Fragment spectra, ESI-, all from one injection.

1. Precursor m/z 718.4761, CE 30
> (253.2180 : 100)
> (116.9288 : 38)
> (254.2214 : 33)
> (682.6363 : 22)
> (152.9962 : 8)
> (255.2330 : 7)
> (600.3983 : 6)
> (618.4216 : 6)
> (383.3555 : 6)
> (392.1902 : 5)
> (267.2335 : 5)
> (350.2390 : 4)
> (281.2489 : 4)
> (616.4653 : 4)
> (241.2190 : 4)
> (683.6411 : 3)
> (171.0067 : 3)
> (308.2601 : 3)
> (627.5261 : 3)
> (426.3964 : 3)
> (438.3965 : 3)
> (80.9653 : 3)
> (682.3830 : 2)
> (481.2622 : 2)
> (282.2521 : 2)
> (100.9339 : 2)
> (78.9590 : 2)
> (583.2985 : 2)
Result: Composition C38H70O10P-; not identified further. Class: Glycerophospholipids. What was isolated is the M+1 isotope of that ion. Confidence 0.95. The spectrum may be mixed. RT = 7.1 min

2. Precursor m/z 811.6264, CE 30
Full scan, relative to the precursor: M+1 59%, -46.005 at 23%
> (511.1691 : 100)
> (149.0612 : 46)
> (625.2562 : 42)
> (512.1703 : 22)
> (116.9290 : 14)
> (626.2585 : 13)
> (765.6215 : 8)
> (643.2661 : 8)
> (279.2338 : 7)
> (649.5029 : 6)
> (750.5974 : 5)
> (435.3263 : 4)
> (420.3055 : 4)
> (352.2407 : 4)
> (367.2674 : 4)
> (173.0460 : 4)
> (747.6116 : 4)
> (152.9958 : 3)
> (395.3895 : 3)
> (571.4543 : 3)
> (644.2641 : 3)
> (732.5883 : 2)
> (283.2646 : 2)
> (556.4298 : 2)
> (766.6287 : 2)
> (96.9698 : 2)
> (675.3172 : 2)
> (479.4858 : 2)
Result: Peaks explained: 765.6215 C53H81O3-, 279.2338 C18H31O2-, 149.0612 C9H9O2-. Best ion formula, uncertain: C54H83O5-. Some main peaks are unassigned, so the spectrum may be mixed. RT = 7.1 min

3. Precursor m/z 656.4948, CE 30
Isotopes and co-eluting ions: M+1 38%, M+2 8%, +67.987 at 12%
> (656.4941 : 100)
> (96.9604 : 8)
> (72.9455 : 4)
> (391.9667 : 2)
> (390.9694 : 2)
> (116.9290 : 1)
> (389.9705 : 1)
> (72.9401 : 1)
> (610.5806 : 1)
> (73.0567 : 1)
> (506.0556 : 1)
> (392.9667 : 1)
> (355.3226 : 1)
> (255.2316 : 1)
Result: Likely formula C37H71NO6S ([M-H]-, ion C37H70NO6S-). RT = 7.1 min

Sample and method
Sample origin: Staphylococcus xylosus
MS platform: Thermo Orbitrap Exploris 120
Method: negative ion mode
Material: sterilized milk culture
Group: psychrophile
Strain: isolate E63
Treatment: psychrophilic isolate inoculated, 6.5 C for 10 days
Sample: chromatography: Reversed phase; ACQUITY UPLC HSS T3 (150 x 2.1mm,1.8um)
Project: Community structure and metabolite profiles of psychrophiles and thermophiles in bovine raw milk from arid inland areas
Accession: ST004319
